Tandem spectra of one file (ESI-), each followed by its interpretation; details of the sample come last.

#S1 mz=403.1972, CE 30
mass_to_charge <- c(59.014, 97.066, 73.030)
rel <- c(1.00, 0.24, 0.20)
annotation <- c("C2H3O2-", "C6H9O-", "C3H5O2-")
-> The ion is C19H31O9-. This scan alone may not settle the call. The spectrum may be mixed. Retention time: 15.8 min.

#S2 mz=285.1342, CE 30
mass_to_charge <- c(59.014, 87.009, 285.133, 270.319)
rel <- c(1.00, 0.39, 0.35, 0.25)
annotation <- c("C2H3O2-", "C3H3O3-", "precursor", NA)
-> C14H21O6-; most likely C14H22O6 as [M-H]-. No structure assigned. The spectrum may be mixed. Retention time: 15.8 min.

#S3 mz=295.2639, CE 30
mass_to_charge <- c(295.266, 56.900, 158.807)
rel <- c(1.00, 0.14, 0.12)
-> The ion is C19H35O2-. Possibly formed in the source. The spectrum may be mixed. Retention time: 15.8 min.

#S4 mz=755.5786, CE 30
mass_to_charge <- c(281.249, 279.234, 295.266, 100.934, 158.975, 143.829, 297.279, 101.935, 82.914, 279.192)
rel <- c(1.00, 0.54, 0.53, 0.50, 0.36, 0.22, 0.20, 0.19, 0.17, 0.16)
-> Best ion formula, uncertain: C43H81NO7P-. What was isolated is the M+1 isotope of that ion. The spectrum may be mixed. Retention time: 15.8 min.

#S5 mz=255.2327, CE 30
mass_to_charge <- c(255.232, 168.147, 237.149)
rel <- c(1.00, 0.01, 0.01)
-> Best ion formula, uncertain: C16H31O2-. This scan alone may not settle the call. Retention time: 15.8 min.

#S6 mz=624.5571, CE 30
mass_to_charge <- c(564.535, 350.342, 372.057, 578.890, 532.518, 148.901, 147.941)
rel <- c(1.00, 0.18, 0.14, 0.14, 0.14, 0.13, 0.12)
annotation <- c("C36H70NO3- (loss of C2H4O2)", "C23H44NO-", NA, NA, NA, NA, NA)
-> Tentatively the lipid Cer 36:1;O2 (C36H71NO3, [M+CH3COO]-). Retention time: 15.8 min.

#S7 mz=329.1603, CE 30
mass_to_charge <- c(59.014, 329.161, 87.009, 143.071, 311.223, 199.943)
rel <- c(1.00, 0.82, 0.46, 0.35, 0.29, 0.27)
annotation <- c("C2H3O2-", "precursor", "C3H3O3-", "C7H11O3-", NA, NA)
-> Best ion formula, uncertain: C16H25O7-. Retention time: 15.8 min.

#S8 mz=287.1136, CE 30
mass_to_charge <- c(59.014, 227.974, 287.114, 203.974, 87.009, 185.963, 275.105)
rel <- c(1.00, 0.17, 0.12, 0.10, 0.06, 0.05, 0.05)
annotation <- c("C2H3O2-", NA, "precursor", NA, "C3H3O3-", NA, NA)
-> Best ion formula, uncertain: C13H19O7-. The spectrum may be mixed. Retention time: 15.8 min.

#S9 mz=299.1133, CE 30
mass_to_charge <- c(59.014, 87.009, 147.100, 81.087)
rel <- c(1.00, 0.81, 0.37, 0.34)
annotation <- c("C2H3O2-", "C3H3O3-", NA, NA)
-> Best ion formula, uncertain: C14H19O7-. The spectrum may be mixed. Retention time: 15.8 min.

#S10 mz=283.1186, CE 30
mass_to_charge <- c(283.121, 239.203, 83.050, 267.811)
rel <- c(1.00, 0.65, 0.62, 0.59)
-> Best ion formula, uncertain: C14H19O6-. This scan alone may not settle the call. The spectrum may be mixed. Retention time: 15.8 min.

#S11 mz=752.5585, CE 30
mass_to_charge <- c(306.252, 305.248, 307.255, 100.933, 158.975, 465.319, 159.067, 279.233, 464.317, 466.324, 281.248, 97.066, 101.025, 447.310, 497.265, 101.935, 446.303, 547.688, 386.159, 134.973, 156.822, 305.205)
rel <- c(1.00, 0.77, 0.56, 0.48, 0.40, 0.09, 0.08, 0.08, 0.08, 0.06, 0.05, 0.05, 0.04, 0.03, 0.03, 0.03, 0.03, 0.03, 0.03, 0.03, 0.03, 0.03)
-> The ion is C43H79NO7P-. Some main peaks are unassigned, so the spectrum may be mixed. Retention time: 15.8 min.

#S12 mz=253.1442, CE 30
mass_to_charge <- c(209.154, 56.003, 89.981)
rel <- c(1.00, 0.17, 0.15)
annotation <- c("C13H21O2- (loss of CO2)", NA, NA)
-> C14H21O4-; most likely C14H22O4 as [M-H]-. No structure assigned. The spectrum may be mixed. Retention time: 15.8 min.
Ranked candidates for C14H22O4 [M-H]-: C=C1C(=O)OC(CCCCCCCC)C1C(=O)O 26% | 4-methyl-2-octyl-5-oxo-2H-furan-3-carboxylic acid, CCCCCCCCC1OC(=O)C(C)=C1C(=O)O 4% | other 70%

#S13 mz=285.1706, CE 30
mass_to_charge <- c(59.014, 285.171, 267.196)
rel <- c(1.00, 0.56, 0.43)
annotation <- c("C2H3O2-", "precursor", NA)
-> The ion is C15H25O5-. This scan alone may not settle the call. The spectrum may be mixed. Retention time: 15.8 min.

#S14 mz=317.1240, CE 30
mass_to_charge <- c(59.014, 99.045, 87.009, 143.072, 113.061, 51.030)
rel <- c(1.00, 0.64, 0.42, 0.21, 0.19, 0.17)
annotation <- c("C2H3O2-", "C5H7O2-", "C3H3O3-", "C7H11O3-", "C6H9O2-", NA)
-> The ion is C14H21O8-. This scan alone may not settle the call. The spectrum may be mixed. Retention time: 15.8 min.

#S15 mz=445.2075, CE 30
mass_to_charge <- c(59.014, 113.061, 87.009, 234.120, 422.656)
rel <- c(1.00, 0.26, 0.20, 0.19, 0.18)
annotation <- c("C2H3O2-", "C6H9O2-", "C3H3O3-", NA, NA)
-> Best ion formula, uncertain: C21H33O10-. Another ion of the same compound would help confirm this. The spectrum may be mixed. Retention time: 15.8 min.

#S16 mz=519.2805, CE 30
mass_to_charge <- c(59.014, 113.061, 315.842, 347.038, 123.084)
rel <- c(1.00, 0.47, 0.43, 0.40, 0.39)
annotation <- c("C2H3O2-", "C6H9O2-", NA, NA, NA)
-> Best ion formula, uncertain: C25H43O11-. Another ion of the same compound would help confirm this. Retention time: 15.8 min.

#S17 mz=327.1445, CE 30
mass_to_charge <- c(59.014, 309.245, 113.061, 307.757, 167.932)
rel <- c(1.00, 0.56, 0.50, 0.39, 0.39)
annotation <- c("C2H3O2-", NA, "C6H9O2-", NA, NA)
-> Best ion formula, uncertain: C16H23O7-. The spectrum may be mixed. Retention time: 15.8 min.

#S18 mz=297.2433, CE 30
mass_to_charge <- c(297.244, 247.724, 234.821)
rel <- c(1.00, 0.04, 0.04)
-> The ion is C18H33O3-. This scan alone may not settle the call. Retention time: 15.8 min.

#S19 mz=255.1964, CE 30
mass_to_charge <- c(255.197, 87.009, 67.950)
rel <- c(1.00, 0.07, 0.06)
annotation <- c("precursor", "C3H3O3-", NA)
-> Best ion formula, uncertain: C15H27O3-. This scan alone may not settle the call. The spectrum may be mixed. Retention time: 15.8 min.

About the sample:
Source: Caenorhabditis elegans
MS platform: Thermo Orbitrap ID-X Tribrid
Genotype: wild type
Medium: NGM plates with OP50, 51 mM NaCl
Method: negative mode lipidomics, C18
Time: day 1 adult
Material: whole worms (day 1 adults)
Sample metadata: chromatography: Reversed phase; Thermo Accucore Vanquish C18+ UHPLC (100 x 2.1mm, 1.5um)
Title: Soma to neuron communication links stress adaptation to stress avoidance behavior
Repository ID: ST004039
